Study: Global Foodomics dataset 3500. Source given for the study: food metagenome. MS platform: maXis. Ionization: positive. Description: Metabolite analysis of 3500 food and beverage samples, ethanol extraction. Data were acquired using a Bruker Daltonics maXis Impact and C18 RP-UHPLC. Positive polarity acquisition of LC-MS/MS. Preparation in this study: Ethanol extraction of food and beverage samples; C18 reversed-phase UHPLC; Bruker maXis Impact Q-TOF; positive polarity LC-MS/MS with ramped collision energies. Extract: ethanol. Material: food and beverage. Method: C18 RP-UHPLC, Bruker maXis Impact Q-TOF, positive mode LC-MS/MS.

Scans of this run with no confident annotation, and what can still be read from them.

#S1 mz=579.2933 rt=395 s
- 81.0688|10 (C6H9+)
- 95.0843|10 (C7H11+)
- 98.9838|16 (H4O4P+)
- 155.0094|100 (C3H8O5P+)
- 222.1863|17
- 227.0702|16 (C14H11O3+)
- 263.2358|21 (C18H31O+)
- 312.1584|47
- 317.0628|9
- 337.2735|46 (C21H37O3+)
Identity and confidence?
Tentative composition C27H48O11P+. Confidence 0.80.

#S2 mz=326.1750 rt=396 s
- 98.0596|52 (C5H8NO+ (*C(=O)N1CCCC1))
- 103.0533|26 (C8H7+)
- 124.0748|4
- 131.0483|100 (C9H7O+)
- 132.0502|7
- 150.0904|34 (C9H12NO+ (*C=CC=CC(=O)N1CCCC1))
- 161.0586|29 (C10H9O2+ (*CC=Cc1ccc2c(c1)OCO2))
- 164.1051|4 (C10H14NO+ (*CC=CC=CC(=O)N1CCCC1))
- 165.1135|42 (C10H15NO+•)
- 326.1754|15 (precursor)
What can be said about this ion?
[M+H]+ of C20H23NO3, probably O=C(C=CC=CCCC=Cc1ccc2c(c1)OCO2)N1CCCC1. Confidence 0.70.
Chance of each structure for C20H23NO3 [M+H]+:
  O=C(C=CC=CCCC=Cc1ccc2c(c1)OCO2)N1CCCC1 (0.70)
  not listed (0.30)

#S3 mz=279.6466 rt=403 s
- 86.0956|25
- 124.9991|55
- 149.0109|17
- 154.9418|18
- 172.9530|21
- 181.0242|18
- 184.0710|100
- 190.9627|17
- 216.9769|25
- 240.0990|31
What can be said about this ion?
Likely inorganic or metal-containing ion. A better scan would help confirm this. Confidence 0.69.

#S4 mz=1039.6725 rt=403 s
- 184.0724|100 (C5H15NO4P+)
- 185.0745|7
- 483.2483|3
- 502.3291|4
- 520.3400|67
- 521.3408|19
- 522.3495|4
- 542.3206|6
- 1039.6708|14 (precursor)
Annotation?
Tentative composition C52H101N2O14P2+. Confidence 0.78.

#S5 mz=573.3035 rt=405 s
- 98.9832|4
- 155.0103|14 (C3H8O5P+)
- 173.0215|3
- 239.2370|4 (C16H31O+)
- 261.0364|3
- 313.2736|100 (C19H37O3+)
- 314.2767|27
- 315.2789|3
- 317.0628|2
- 335.0715|3
Identity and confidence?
Probably LPI 16:0, C25H49O12P, as [M+H]+. Confidence 0.90.

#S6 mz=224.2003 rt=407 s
- 81.0329|28 (C5H5O+)
- 81.0695|20 (C6H9+)
- 95.0483|20 (C6H7O+)
- 98.0596|23 (C5H8NO+)
- 109.1006|13 (C8H13+)
- 123.1162|12 (C9H15+)
- 133.1008|12
- 151.1110|21 (C10H15O+ (C4H11N lost))
- 168.1373|49 (C10H18NO+ (C4H8 lost))
- 224.2005|100 (precursor)
Annotation?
Probably FA 10:2 amide of isobutylamine, C14H25NO, as [M+H]+. Confidence 0.77.

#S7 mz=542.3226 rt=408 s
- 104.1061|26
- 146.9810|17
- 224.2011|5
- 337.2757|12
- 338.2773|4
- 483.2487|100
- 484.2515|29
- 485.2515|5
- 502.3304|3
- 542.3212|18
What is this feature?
Ion formula C26H50NNaO7P+; adduct and structure open.

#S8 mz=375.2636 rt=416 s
- 98.0585|6 (C5H8NO+)
- 135.0428|86 (C8H7O2+)
- 136.0474|6
- 140.1074|2
- 208.1683|14 (C13H22NO+)
- 229.1222|2
- 330.2055|100 (C20H28NO3+ (C2H7N lost))
- 331.2073|19
- 332.2119|3
Best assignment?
Ion C22H35N2O3+, likely [M+H]+ of C22H34N2O3; structure open. Confidence 0.77.

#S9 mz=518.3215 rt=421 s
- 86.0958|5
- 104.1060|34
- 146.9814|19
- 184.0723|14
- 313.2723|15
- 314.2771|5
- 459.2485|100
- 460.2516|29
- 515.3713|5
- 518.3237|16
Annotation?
Ion formula C24H50NNaO7P+; adduct and structure open.

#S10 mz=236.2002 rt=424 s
- 81.0335|21 (C5H5O+)
- 81.0702|7 (C6H9+)
- 86.0958|9 (C5H12N+)
- 95.0465|9
- 112.0750|18 (C6H10NO+)
- 133.1018|8
- 138.0903|13 (C8H12NO+ (C7H14 lost))
- 151.1091|21
- 208.2051|10 (C14H26N+ (CO lost))
- 236.2004|100 (precursor)
What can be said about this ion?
Probably FA 10:2 amide of piperidine, C15H25NO, as [M+H]+. Confidence 0.76.

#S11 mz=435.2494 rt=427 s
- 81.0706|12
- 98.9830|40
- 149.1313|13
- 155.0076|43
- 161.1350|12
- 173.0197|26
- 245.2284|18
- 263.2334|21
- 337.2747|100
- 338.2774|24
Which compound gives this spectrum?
Tentative composition C21H40O7P+. Another ion of the same compound would help confirm this.

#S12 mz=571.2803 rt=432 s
- 112.0753|27 (C6H10NO+)
- 192.1012|34 (C11H14NO2+)
- 201.0536|29 (C12H9O3+)
- 310.1436|37 (C19H20NO3+)
- 336.1578|26 (C21H22NO3+)
- 338.1391|35 (C23H18N2O+•)
- 373.1077|36
- 458.1948|27 (C28H28NO5+)
- 486.1919|100
- 487.1954|34
Annotation?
Ion formula C34H39N2O6+; adduct and structure open. Confidence 0.98.

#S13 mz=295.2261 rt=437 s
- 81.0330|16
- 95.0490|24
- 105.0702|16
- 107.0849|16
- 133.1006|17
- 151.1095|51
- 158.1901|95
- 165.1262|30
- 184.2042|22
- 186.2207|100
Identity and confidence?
Ion formula C18H31O3+; adduct and structure open. A better scan would help confirm this. Some main peaks are unassigned, so the spectrum may be mixed.

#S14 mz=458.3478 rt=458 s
- 89.0601|28
- 121.0640|100 (C8H9O+)
- 133.0844|49
- 147.0806|18
- 165.0896|51 (C10H13O2+)
- 247.2045|79 (C17H27O+)
- 248.2099|22
- 291.2321|41
- 315.1792|62 (C16H27O6+)
- 441.3197|16 (C25H45O6+ (NH3 lost))
Best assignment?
Tentatively CCCCCCC(C)(C)c1ccc(OCCOCCOCCOCCOCCO)cc1 or a related isomer (C25H44O6, [M+NH4]+). Confidence 0.52.
Chance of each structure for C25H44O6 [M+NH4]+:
  CCCCCCC(C)(C)c1ccc(OCCOCCOCCOCCOCCO)cc1 (0.43)
  CCCCCCCCCc1ccc(OCCOCCOCCOCCOCCO)cc1 (0.11)
  CCCCCC(C)(CC)c1ccc(OCCOCCOCCOCCOCCO)cc1 (0.04)
  CCC(C)CCC(CC)c1ccc(OCCOCCOCCOCCOCCO)cc1 (0.04)
  not listed (0.38)

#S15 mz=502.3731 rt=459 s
- 89.0576|28
- 121.0643|75 (C8H9O+)
- 133.0855|51
- 147.0793|18 (C10H11O+)
- 165.0904|61 (C10H13O2+)
- 177.1111|33
- 209.1158|23 (C12H17O3+)
- 247.2054|100 (C17H27O+)
- 291.2315|67
- 359.2030|36 (C18H31O7+)
Which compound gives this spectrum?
Tentatively CCCCCCCCCc1ccc(OCCOCCOCCOCCOCCOCCO)cc1 or a related isomer (C27H48O7, [M+NH4]+). Likely class: Benzene and substituted derivatives. Confidence 0.51.
Chance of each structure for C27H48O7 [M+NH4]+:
  CCCCCCCCCc1ccc(OCCOCCOCCOCCOCCOCCO)cc1 (0.37)
  CCCCCCC(C)(C)c1ccc(OCCOCCOCCOCCOCCOCCO)cc1 (0.29)
  CCC(C)CCC(CC)c1ccc(OCCOCCOCCOCCOCCOCCO)cc1 (0.04)
  not listed (0.30)

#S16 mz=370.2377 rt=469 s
- 86.0962|10 (C5H12N+)
- 112.0764|13
- 131.0491|12 (C9H7O+)
- 135.0434|100 (C8H7O2+)
- 136.0470|9
- 138.0938|10
- 161.0570|9
- 248.1991|9 (C16H26NO+)
- 285.1484|5 (C18H21O3+ (C5H11N lost))
- 370.2361|74 (precursor)
Which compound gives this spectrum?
[M+H]+ of C23H31NO3; best candidate, uncertain: O=C(C=CCCCCCCC=Cc1ccc2c(c1)OCO2)N1CCCCC1. Confidence 0.59.
Chance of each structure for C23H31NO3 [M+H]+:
  O=C(C=CCCCCCCC=Cc1ccc2c(c1)OCO2)N1CCCCC1 (0.59)
  not listed (0.41)

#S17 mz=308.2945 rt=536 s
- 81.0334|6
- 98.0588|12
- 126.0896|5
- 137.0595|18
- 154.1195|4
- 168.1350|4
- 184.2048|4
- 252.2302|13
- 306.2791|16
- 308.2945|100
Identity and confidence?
Ion formula C20H38NO+; adduct and structure open.

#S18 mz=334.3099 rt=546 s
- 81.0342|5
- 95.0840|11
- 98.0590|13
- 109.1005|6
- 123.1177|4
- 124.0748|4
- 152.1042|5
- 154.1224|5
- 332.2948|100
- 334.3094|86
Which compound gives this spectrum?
Ion formula C22H40NO+; adduct and structure open.

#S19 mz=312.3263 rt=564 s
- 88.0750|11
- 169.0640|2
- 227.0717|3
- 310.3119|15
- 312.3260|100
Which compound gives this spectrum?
Ion formula C20H42NO+; adduct and structure open. A better scan would help confirm this.

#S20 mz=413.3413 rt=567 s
- 81.0706|8
- 107.0833|6
- 109.1007|6 (C8H13+)
- 125.1324|9 (C9H17+)
- 157.1026|6
- 159.1161|7 (C12H15+)
- 269.1967|6
- 395.3275|16 (C28H43O+ (H2O lost))
- 396.3358|7 (C28H44O+•)
- 413.3403|100 (precursor)
What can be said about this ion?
Ion C28H45O2+, likely [M+H]+ of C28H44O2; structure open. Confidence 0.88.
Chance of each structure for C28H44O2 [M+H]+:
  1alpha-hydroxyvitamin D2, C=C1C(=CC=C2CCCC3(C)C2CCC3C(C)C=CC(C)C(C)C)CC(O)CC1O (0.39)
  C=C1CCC(O)CC1=CC=C1CCCC2(C)C1CC(O)C2C(C)C=CC(C)C(C)C (0.09)
  C=C1CCC(O)CC1=CC=C1CCCC2(C)C1CCC2C(C)C=C(O)C(C)C(C)C (0.08)
  CC(C)C(C)C=CC(C)C1CC(=O)C2=C3CCC4CC(O)CCC4(C)C3CCC21C (0.06)
  C=C1CC(=C)C(O)CC1=CC=C1CCCC2(C)C1CCC2C(C)CCCC(C)(C)O (0.05)
  not listed (0.33)

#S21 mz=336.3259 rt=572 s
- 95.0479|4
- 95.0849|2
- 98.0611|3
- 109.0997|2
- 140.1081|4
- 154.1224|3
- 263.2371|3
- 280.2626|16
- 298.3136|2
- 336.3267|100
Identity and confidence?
Mass differences fit C4H8 to 280.2626. Candidate ion formulas, none certain: C22H42NO+ 0.83. If right, neutral C22H41NO, [M+H]+. Under C22H42NO+: fragments: 280.2626 C18H34NO+, 154.1224 C9H16NO+, 109.0997 C8H13+, 95.0849 C7H11+, 95.0479 C6H7O+.

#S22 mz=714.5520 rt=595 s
- 250.2523|12 (C17H32N+)
- 262.2523|100 (C18H32N+)
- 263.2558|19
- 272.2558|6 (C16H34NO2+)
- 280.2629|15 (C18H34NO+)
- 516.4767|23 (C34H62NO2+)
- 517.4841|8
- 534.4872|17 (C34H64NO3+)
- 535.4892|7
- 696.5412|8 (C40H74NO8+ (H2O lost))
What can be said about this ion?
A weak lead: HexCer 34:2;O3, C40H75NO9, [M+H]+. Confidence 0.53.

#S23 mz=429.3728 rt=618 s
- 149.0951|12 (C10H13O+)
- 163.1129|9
- 164.0811|19 (C10H12O2+•)
- 165.0902|100 (C10H13O2+)
- 166.0937|7
- 177.0907|10 (C11H13O2+)
- 191.1055|8 (C12H15O2+)
- 205.1217|11 (C13H17O2+)
- 219.1389|6
- 429.3778|11
What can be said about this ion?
Ion formula C29H49O2+; adduct and structure open. A better scan would help confirm this. Confidence 0.94.
Chance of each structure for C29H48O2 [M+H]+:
  C=C(C)CCCC(C)CCCC(C)CCCC1(C)CCc2c(C)c(O)c(C)c(C)c2O1 (0.30)
  C=C(C)C(CCC(C)CCCC(C)C)CCC1(C)CCc2c(C)c(O)c(C)c(C)c2O1 (0.03)
  not listed (0.67)

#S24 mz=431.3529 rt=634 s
- 149.0931|8
- 151.0751|15 (C9H11O2+)
- 163.1115|13 (C11H15O+)
- 164.0824|13 (C10H12O2+•)
- 165.0903|100 (C10H13O2+)
- 166.0930|13
- 167.0697|32 (C9H11O3+)
- 177.0900|15 (C11H13O2+)
- 191.1054|12 (C12H15O2+)
- 205.1197|16 (C13H17O2+)
Annotation?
Tentative composition C28H47O3+. A better scan would help confirm this. Confidence 0.74.

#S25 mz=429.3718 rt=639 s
- 149.0956|14 (C10H13O+)
- 163.1122|12
- 164.0830|10
- 165.0902|100 (C10H13O2+)
- 166.0938|17
- 167.0694|12
- 177.0894|18 (C11H13O2+)
- 191.1066|19 (C12H15O2+)
- 205.1215|15 (C13H17O2+)
- 429.3715|15 (precursor)
Best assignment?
Ion C29H49O2+, likely [M+H]+ of C29H48O2; structure open. Likely class: Prenol lipids. Confidence 0.72.
Chance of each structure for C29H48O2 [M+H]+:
  C=C(C)CCCC(C)CCCC(C)CCCC1(C)CCc2c(C)c(O)c(C)c(C)c2O1 (0.30)
  C=C(C)C(CCC(C)CCCC(C)C)CCC1(C)CCc2c(C)c(O)c(C)c(C)c2O1 (0.03)
  not listed (0.67)

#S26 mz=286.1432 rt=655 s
- 115.0537|18 (C9H7+)
- 135.0430|55 (C8H7O2+)
- 143.0471|33
- 171.0436|33 (C11H7O2+)
- 173.0601|11
- 201.0540|100 (C12H9O3+ (C5H11N lost))
- 210.8839|11
- 228.8931|14
- 233.9016|9
- 286.1449|25 (precursor)
Which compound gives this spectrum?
Ion formula C17H20NO3+; adduct and structure open. A better scan would help confirm this. Confidence 0.98.

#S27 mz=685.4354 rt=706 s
- 467.4099|1
- 495.2664|1
- 496.2687|1
- 497.2708|1
- 552.3303|1
- 553.3354|1 (C32H51NaO4P+)
- 609.3975|1 (C36H59NaO4P+ (C6H4 lost))
- 665.4613|1
- 685.4359|100 (precursor)
What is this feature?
[M+Na]+ of C42H63O4P, probably Tris(2,4-di-tert-butylphenyl)phosphate, CC(C)(C)c1ccc(OP(=O)(Oc2ccc(C(C)(C)C)cc2C(C)(C)C)Oc2ccc(C(C)(C)C)cc2C(C)(C)C)c(C(C)(C)C)c1. Likely class: Organic phosphoric acids and derivatives. Another ion of the same compound would help confirm this. Confidence 0.73.

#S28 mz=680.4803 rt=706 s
- 439.2018|13 (C26H32O4P+)
- 495.2640|79 (C30H40O4P+)
- 496.2686|25
- 551.3289|100
- 552.3304|31
- 607.3910|89 (C38H56O4P+ (C4H11N lost))
- 608.3956|38
- 609.3956|10
- 663.4556|55
- 664.4611|37 (C42H65O4P+•)
What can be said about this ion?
Ion formula C42H67NO4P+; adduct and structure open. Likely class: Organic phosphoric acids and derivatives. Confidence 0.94.

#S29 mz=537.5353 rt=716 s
- 145.0999|2
- 281.2942|15 (C18H37N2+)
- 282.2789|100 (C18H36NO+)
- 283.2836|22
- 299.3047|20 (C18H39N2O+)
- 300.3101|4
- 537.5374|3 (precursor)
Annotation?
Tentatively N-[2-(hexadecanoylamino)ethyl]hexadecanamide, CCCCCCCCCCCCCCCC(=O)NCCNC(=O)CCCCCCCCCCCCCCC or a related isomer (C34H68N2O2, [M+H]+). Confidence 0.68.
Chance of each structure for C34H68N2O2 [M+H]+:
  N-[2-(hexadecanoylamino)ethyl]hexadecanamide, CCCCCCCCCCCCCCCC(=O)NCCNC(=O)CCCCCCCCCCCCCCC (0.68)
  not listed (0.32)

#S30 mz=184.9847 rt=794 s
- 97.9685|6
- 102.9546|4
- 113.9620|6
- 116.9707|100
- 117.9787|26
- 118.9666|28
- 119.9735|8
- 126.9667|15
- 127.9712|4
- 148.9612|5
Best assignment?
Likely inorganic or metal-containing ion. Confidence 0.80.

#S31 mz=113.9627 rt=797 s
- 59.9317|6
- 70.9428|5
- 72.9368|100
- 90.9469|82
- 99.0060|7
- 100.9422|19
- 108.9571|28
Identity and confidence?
Likely inorganic or metal-containing ion. Confidence 0.80.

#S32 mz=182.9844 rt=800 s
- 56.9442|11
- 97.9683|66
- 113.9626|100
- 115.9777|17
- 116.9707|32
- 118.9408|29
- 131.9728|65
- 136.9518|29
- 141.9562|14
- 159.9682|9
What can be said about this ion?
Likely inorganic or metal-containing ion. Confidence 0.80.
